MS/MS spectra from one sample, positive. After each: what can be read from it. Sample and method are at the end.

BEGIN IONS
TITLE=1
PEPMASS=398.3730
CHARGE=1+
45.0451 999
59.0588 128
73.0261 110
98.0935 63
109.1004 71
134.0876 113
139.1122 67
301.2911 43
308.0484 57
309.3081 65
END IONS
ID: By mass alone: 139.1122 C9H15O+, 109.1004 C8H13+. Ranked ion formulas (unconfirmed): C23H48N3O2+, score 0.28.

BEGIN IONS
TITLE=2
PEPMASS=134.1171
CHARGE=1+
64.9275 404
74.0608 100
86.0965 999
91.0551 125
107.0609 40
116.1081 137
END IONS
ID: Best ion formula, uncertain: C6H16NO2+. The call may need more than this one scan. (p = 0.84).
Peaks:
  86.0965 = C5H12N+
  74.0608 = C3H8NO+

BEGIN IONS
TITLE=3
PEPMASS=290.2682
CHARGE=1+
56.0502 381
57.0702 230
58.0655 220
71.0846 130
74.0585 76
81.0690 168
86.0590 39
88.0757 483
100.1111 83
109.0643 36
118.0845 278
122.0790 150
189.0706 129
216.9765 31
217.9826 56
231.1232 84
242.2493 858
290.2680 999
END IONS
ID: The ion is C16H36NO3+. Class: Organonitrogen compounds. (p = 0.99).
Peaks:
  290.2680 = precursor
  109.0643 = C7H9O+
  100.1111 = C6H14N+
  88.0757 = C4H10NO+
  86.0590 = C4H8NO+
  81.0690 = C6H9+
  71.0846 = C5H11+
  58.0655 = C3H8N+
  57.0702 = C4H9+
  56.0502 = C3H6N+

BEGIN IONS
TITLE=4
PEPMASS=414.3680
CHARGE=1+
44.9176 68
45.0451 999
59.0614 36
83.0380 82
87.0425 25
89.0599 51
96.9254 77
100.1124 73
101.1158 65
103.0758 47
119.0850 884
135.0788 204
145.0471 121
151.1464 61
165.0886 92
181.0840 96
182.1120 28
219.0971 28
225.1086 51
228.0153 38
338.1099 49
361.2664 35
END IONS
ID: By mass alone: 119.0850 C9H11+, 100.1124 C6H14N+, 89.0599 C4H9O2+. Ranked ion formulas (unconfirmed): C23H48N3O3+, score 0.41.

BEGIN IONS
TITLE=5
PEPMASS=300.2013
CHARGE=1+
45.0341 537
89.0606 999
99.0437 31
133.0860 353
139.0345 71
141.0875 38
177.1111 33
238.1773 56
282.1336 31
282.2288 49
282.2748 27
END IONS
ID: Likely Hexaethylene glycol, OCCOCCOCCOCCOCCOCCO (C12H26O7, [M+NH4]+). (p = 0.90).
Peaks:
  133.0860 = C6H13O3+ (*CCOCCOCCO)
  89.0606 = C4H9O2+ (*CCOCCO)
  45.0341 = C2H5O+
Structure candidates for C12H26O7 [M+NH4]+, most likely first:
  Hexaethylene glycol, OCCOCCOCCOCCOCCOCCO, p=0.90
  not listed, p=0.10

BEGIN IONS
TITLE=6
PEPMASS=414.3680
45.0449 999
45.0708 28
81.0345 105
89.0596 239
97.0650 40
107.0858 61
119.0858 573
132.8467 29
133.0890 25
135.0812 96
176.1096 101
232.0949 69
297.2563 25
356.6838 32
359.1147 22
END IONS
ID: Ranked ion formulas (unconfirmed): C23H48N3O3+, score 0.58. The first would be C23H47N3O3 as [M+H]+. If C23H48N3O3+: fragments: 135.0812 C9H11O+, 119.0858 C9H11+, 107.0858 C8H11+, 97.0650 C6H9O+.

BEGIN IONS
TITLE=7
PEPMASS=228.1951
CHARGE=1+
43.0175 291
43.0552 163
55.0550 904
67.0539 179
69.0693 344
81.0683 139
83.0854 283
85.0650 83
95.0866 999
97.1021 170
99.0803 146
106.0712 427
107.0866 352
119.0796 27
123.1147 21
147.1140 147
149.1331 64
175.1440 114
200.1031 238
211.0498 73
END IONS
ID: The ion is C13H26NO2+. May be an in-source fragment. (p = 0.96).
Peaks:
  149.1331 = C11H17+
  99.0803 = C6H11O+
  97.1021 = C7H13+
  85.0650 = C5H9O+
  83.0854 = C6H11+
  69.0693 = C5H9+
  67.0539 = C5H7+
  55.0550 = C4H7+
  43.0552 = C3H7+
  43.0175 = C2H3O+

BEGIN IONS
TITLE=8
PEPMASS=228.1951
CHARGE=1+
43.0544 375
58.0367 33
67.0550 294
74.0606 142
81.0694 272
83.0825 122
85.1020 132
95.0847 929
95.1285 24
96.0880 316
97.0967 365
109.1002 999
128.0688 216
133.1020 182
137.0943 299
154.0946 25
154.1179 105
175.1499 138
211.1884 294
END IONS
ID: The ion is C13H26NO2+. A better scan would help confirm this. (p = 0.98).
Peaks:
  133.1020 = C10H13+
  109.1002 = C8H13+
  95.0847 = C7H11+
  85.1020 = C6H13+
  81.0694 = C6H9+
  74.0606 = C3H8NO+
  67.0550 = C5H7+
  43.0544 = C3H7+
Structure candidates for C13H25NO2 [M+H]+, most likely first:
  13-aminotridec-8-enoic acid, NCCCCC=CCCCCCCC(=O)O, p=0.10
  not listed, p=0.90

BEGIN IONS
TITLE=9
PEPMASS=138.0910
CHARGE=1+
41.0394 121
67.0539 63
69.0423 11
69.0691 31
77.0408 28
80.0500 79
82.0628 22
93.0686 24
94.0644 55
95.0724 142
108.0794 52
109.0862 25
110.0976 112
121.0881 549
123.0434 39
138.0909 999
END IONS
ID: Ion C8H12NO+, likely [M+H]+ of C8H11NO; structure open. (p = 0.72).
Peaks:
  138.0909 = precursor
  121.0881 = C8H11N+•
  108.0794 = C7H10N+
  94.0644 = C6H8N+
  93.0686 = C7H9+
  80.0500 = C5H6N+
  69.0691 = C5H9+
  67.0539 = C5H7+
  41.0394 = C3H5+
Structure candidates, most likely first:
  2,4,6-Trimethylpyridine 1-oxide, Cc1cc(C)[n+]([O-])c(C)c1 as [M+H]+, p=0.25
  1-hydroxy-2,4,5-trimethylpyridin-1-ium, Cc1cc(C)[n+](O)cc1C as [M]+, p=0.13
  1-hydroxy-2,3,6-trimethylpyridin-1-ium, Cc1ccc(C)[n+](O)c1C as [M]+, p=0.09
  1-hydroxy-2,3,4-trimethylpyridin-1-ium, Cc1cc[n+](O)c(C)c1C as [M]+, p=0.07
  2,3,5-trimethyl-1-oxidopyridin-1-ium, Cc1cc(C)c(C)[n+]([O-])c1 as [M+H]+, p=0.04
  not listed, p=0.42

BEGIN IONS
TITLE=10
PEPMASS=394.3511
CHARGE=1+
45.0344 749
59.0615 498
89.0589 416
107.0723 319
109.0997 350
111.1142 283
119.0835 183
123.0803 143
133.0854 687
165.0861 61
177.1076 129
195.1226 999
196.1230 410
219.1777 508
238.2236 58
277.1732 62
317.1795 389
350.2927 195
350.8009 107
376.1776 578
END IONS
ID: Best ion formula, uncertain: C21H48NO5+. The call may need more than this one scan.

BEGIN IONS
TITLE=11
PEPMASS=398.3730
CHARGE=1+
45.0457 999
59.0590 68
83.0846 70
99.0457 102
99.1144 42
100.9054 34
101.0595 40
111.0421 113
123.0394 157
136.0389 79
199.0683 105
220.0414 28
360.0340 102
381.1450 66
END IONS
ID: By mass alone: 83.0846 C6H11+. Ranked ion formulas (unconfirmed): C23H48N3O2+, score 0.20.

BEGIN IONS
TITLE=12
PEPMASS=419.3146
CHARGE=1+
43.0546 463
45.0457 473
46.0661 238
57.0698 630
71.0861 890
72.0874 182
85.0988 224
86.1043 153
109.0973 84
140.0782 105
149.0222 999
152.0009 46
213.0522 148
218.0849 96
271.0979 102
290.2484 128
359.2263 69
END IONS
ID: Best ion formula, uncertain: C26H43O4+. The call may need more than this one scan. (p = 0.73).
Peaks:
  149.0222 = C8H5O3+
  71.0861 = C5H11+
  57.0698 = C4H9+
  43.0546 = C3H7+

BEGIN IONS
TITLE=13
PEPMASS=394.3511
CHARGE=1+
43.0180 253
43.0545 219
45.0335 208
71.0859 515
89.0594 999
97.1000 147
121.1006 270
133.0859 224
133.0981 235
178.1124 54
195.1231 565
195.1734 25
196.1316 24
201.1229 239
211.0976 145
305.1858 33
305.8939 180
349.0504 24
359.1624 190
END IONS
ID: Best ion formula, uncertain: C21H48NO5+. (p = 0.62).
Peaks:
  195.1231 = C8H19O5+
  121.1006 = C9H13+
  97.1000 = C7H13+
  71.0859 = C5H11+
  45.0335 = C2H5O+
  43.0545 = C3H7+
  43.0180 = C2H3O+
Structure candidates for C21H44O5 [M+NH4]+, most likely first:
  2-[2-[2-(2-tridecoxyethoxy)ethoxy]ethoxy]ethanol, CCCCCCCCCCCCCOCCOCCOCCOCCO, p=0.46
  not listed, p=0.54

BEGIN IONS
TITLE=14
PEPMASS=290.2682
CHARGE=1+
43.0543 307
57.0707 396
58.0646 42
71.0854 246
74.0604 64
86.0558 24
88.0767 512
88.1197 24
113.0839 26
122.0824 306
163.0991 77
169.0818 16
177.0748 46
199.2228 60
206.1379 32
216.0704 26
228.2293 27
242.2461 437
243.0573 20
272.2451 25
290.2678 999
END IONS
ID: Tentatively N,N-bis(2-hydroxyethyl)dodecan-1-amine oxide, CCCCCCCCCCCC[N+]([O-])(CCO)CCO or a related isomer (C16H35NO3, [M+H]+). (p = 0.53).
Peaks:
  290.2678 = precursor
  242.2461 = C15H32NO+
  88.0767 = C4H10NO+
  74.0604 = C3H8NO+
  71.0854 = C5H11+
  58.0646 = C3H8N+
  57.0707 = C4H9+
  43.0543 = C3H7+
Structure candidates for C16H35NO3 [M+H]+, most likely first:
  N,N-bis(2-hydroxyethyl)dodecan-1-amine oxide, CCCCCCCCCCCC[N+]([O-])(CCO)CCO, p=0.53
  not listed, p=0.47

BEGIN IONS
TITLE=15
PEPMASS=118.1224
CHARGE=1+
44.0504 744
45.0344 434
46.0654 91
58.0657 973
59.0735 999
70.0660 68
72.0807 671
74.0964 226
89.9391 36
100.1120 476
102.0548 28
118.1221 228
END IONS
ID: Likely N,N-Diethylethanolamine, CCN(CC)CCO (C6H15NO, [M+H]+). Class: Organonitrogen compounds. (p = 0.80).
Peaks:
  118.1221 = precursor
  100.1120 = C6H14N+
  74.0964 = C4H12N+
  72.0807 = C4H10N+
  70.0660 = C4H8N+
  58.0657 = C3H8N+
  46.0654 = C2H8N+
  45.0344 = C2H5O+
  44.0504 = C2H6N+
Structure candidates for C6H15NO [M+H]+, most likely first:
  N,N-Diethylethanolamine, CCN(CC)CCO, p=0.80
  not listed, p=0.20

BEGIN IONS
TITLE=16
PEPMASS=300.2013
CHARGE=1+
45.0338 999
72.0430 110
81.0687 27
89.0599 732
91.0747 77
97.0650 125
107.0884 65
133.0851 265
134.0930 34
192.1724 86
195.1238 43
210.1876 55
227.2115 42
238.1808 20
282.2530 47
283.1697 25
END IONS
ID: Likely Hexaethylene glycol, OCCOCCOCCOCCOCCOCCO (C12H26O7, [M+NH4]+). (p = 0.88).
Peaks:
  133.0851 = C6H13O3+ (*CCOCCOCCO)
  97.0650 = C6H9O+
  91.0747 = C4H11O2+ (*CCOCCO)
  89.0599 = C4H9O2+ (*CCOCCO)
  45.0338 = C2H5O+
Structure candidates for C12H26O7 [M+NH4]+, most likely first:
  Hexaethylene glycol, OCCOCCOCCOCCOCCOCCO, p=0.88
  not listed, p=0.12

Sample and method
Source: Homo sapiens
MS platform: 6545 Q-TOF LC/MS
Study: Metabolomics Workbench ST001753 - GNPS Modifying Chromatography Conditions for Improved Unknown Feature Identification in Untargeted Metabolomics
